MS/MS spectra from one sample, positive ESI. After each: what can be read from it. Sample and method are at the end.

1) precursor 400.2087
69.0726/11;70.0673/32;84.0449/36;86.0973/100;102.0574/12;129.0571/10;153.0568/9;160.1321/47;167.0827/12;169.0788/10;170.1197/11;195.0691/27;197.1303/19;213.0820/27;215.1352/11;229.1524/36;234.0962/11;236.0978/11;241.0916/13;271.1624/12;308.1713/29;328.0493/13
Mass differences fit C8H13NO5 to 197.1303. By mass alone: 86.0973 C5H12N+, 84.0449 C4H6NO+. Eluted at 14.4 min.

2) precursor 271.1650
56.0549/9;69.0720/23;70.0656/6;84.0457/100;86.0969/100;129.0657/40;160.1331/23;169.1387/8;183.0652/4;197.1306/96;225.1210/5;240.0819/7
Fragment formulas: 86.0969 C5H12N+, 84.0457 C4H6NO+. Ion C13H23N2O4+, likely [M+H]+ of C13H22N2O4; structure open. Class: Carboxylic acids and derivatives. (p = 0.89). Eluted at 14.5 min.
Candidates for C13H22N2O4 [M+H]+, with the chance of each: CCOC(=O)C(NC(=O)C1CCC(=O)N1)C(C)CC (in silico) 21% | other 79%

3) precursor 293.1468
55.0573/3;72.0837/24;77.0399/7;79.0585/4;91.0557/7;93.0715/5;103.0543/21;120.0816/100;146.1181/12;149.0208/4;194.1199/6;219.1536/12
Ion C13H22N2NaO4+, likely [M+Na]+ of C13H22N2O4; structure open. Class: Carboxylic acids and derivatives. Another ion of the same compound would help confirm this. (p = 0.83). Eluted at 14.5 min.

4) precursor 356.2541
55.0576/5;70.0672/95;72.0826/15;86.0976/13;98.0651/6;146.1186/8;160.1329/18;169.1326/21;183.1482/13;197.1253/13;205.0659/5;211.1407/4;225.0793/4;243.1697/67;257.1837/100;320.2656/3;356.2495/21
Ion formula C18H34N3O4+; adduct and structure open. A better scan would help confirm this. Eluted at 14.5 min.

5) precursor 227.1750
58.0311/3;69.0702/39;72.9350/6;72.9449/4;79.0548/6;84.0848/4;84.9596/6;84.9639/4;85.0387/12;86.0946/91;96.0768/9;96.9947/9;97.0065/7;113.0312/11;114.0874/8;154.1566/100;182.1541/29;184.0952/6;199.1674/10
Mass differences fit CH3NO to 182.1541. Fragments: 182.1541 C11H20NO+, 85.0387 C3H5N2O+, 79.0548 C6H7+, 69.0702 C5H9+. Ion formula C12H23N2O2+; adduct and structure open. Some main peaks are unassigned, so the spectrum may be mixed. Eluted at 14.5 min.

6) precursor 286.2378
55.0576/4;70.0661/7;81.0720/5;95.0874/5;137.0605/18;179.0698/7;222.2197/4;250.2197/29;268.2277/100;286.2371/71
Mass differences fit H2O to 268.2277. Formula candidates: C16H32NO3+ 0.94. The first would be C16H31NO3 as [M+H]+. If C16H32NO3+: assigned ions: 268.2277 C16H30NO2+, 137.0605 C8H9O2+. Eluted at 14.5 min.

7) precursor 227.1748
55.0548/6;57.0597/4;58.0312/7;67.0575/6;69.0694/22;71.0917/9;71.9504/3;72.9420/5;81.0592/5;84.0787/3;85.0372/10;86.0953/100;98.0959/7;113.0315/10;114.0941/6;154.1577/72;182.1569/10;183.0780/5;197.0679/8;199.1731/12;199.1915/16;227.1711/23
Ion formula C12H23N2O2+; adduct and structure open. A better scan would help confirm this. Eluted at 14.5 min.

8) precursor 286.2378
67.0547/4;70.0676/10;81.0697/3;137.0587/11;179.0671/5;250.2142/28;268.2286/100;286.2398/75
Mass differences fit H2O to 268.2286. Ion C16H32NO3+, likely [M+H]+ of C16H31NO3; structure open. A better scan would help confirm this. (p = 0.88). Eluted at 14.5 min.
Candidates for C16H31NO3 [M+H]+, with the chance of each: CC1NC(CCCCCCCCCC(=O)O)CCC1O (in silico) 17% | other 83%

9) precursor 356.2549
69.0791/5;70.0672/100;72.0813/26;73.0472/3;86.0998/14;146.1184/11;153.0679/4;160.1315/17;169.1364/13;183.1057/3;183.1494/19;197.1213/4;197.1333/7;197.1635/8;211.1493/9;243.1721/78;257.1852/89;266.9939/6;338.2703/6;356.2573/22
Ion C18H34N3O4+, likely [M+H]+ of C18H33N3O4; structure open. A better scan would help confirm this. (p = 0.91). Eluted at 14.5 min.

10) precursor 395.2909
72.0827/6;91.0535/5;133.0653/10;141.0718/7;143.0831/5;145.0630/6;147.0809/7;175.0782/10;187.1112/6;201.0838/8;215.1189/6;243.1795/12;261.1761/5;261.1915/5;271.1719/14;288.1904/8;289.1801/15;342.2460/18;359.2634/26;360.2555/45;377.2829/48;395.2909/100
Mass differences fit H2O to 377.2829, H2O + NH3 to 360.2555. Fragments: 377.2829 C22H37N2O3+, 360.2555 C22H34NO3+, 342.2460 C22H32NO2+. Tentative composition C22H39N2O4+. (p = 0.78). Eluted at 14.5 min.

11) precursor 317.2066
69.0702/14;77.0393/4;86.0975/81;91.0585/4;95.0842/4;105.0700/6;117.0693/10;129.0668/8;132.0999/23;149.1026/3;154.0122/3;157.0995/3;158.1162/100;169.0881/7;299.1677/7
Fragments: 117.0693 C9H9+, 86.0975 C5H12N+, 69.0702 C5H9+. Ion C15H29N2O5+, likely [M+H]+ of C15H28N2O5; structure open. Eluted at 14.5 min.

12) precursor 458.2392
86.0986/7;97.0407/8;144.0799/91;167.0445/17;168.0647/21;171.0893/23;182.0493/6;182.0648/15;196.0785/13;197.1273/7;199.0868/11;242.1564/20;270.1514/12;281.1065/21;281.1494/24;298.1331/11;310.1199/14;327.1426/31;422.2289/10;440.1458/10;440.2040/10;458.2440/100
By mass alone: 97.0407 C4H5N2O+. Eluted at 14.5 min.

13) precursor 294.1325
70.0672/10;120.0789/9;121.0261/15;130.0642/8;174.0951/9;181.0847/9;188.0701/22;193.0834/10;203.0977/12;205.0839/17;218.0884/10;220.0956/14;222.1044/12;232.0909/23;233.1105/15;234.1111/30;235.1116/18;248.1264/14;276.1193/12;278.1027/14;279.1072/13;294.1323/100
Mass differences fit C2H4O2 to 234.1111. Eluted at 14.5 min.

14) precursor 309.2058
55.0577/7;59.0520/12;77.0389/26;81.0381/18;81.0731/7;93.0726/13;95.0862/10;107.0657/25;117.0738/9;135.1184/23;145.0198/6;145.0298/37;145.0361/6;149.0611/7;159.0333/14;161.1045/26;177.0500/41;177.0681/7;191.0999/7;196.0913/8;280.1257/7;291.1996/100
Peaks explained: 145.0298 C9H5O2+, 135.1184 C10H15+, 77.0389 C6H5+. Tentative composition C18H29O4+. Eluted at 14.6 min.

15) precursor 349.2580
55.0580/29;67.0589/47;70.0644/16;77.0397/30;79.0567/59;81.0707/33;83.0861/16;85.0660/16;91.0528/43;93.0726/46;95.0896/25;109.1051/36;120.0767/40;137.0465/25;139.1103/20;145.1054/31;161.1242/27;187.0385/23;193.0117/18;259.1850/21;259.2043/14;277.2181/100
By mass alone: 85.0660 C5H9O+, 83.0861 C6H11+, 81.0707 C6H9+, 77.0397 C6H5+, 70.0644 C4H8N+. Eluted at 14.6 min.

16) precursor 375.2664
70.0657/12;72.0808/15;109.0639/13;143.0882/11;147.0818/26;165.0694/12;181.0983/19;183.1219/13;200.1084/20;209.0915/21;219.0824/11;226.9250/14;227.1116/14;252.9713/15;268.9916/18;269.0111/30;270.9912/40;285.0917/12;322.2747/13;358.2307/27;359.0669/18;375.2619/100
By mass alone: 72.0808 C4H10N+, 70.0657 C4H8N+. Eluted at 14.6 min.

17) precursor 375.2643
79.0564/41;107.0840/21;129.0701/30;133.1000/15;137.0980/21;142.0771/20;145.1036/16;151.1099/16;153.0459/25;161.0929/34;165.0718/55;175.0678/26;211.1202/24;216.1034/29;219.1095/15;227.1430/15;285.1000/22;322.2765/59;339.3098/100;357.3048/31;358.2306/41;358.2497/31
By mass alone: 129.0701 C10H9+. Eluted at 14.7 min.

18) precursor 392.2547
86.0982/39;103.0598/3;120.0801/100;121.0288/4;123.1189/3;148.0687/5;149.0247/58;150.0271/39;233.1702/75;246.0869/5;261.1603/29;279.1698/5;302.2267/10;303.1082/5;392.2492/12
Ion C21H34N3O4+, likely [M+H]+ of C21H33N3O4; structure open. Class: Polypeptides. A better scan would help confirm this. (p = 0.92). Eluted at 14.7 min.
Candidates for C21H33N3O4 [M+H]+, with the chance of each: Phe-Leu-Ile, CCC(C)C(NC(=O)C(CC(C)C)NC(=O)C(N)Cc1ccccc1)C(=O)O 4% | Phe-Ile-Leu, CCC(C)C(NC(=O)C(N)Cc1ccccc1)C(=O)NC(CC(C)C)C(=O)O 4% | Ile-Phe-Ile, CCC(C)C(N)C(=O)NC(Cc1ccccc1)C(=O)NC(C(=O)O)C(C)CC 3% | Leu-Phe-Leu, CC(C)CC(N)C(=O)NC(Cc1ccccc1)C(=O)NC(CC(C)C)C(=O)O 3% | other 86%

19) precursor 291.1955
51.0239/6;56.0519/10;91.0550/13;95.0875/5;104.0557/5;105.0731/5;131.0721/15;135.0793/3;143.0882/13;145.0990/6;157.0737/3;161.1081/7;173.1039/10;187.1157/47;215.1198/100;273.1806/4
Tentative composition C18H27O3+. Some main peaks are unassigned, so the spectrum may be mixed. Eluted at 14.7 min.

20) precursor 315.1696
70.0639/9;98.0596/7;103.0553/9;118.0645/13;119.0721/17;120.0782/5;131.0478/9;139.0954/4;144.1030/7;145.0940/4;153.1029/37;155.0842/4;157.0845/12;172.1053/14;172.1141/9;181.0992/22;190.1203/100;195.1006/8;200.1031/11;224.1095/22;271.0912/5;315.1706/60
By mass alone: 144.1030 C7H14NO2+, 103.0553 C8H7+. Eluted at 14.8 min.

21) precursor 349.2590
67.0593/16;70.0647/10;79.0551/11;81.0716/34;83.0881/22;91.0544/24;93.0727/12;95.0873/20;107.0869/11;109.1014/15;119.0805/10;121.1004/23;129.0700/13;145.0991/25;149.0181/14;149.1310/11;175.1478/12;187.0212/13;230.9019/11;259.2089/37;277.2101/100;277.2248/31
Tentative composition C18H37O6+. This spectrum alone may not be enough to confirm it. Some main peaks are unassigned, so the spectrum may be mixed. Eluted at 14.8 min.

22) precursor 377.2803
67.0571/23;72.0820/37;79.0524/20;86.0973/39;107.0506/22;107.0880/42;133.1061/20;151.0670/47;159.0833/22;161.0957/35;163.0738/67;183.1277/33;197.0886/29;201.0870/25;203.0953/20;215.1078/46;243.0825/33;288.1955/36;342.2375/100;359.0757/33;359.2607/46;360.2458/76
By mass alone: 107.0506 C7H7O+, 86.0973 C5H12N+, 72.0820 C4H10N+. Eluted at 14.8 min.

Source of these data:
Source given for the study: vinegar
MS platform: Agilent 5977B,  TripleTOF5600
Sample: material: commercial vinegar
Data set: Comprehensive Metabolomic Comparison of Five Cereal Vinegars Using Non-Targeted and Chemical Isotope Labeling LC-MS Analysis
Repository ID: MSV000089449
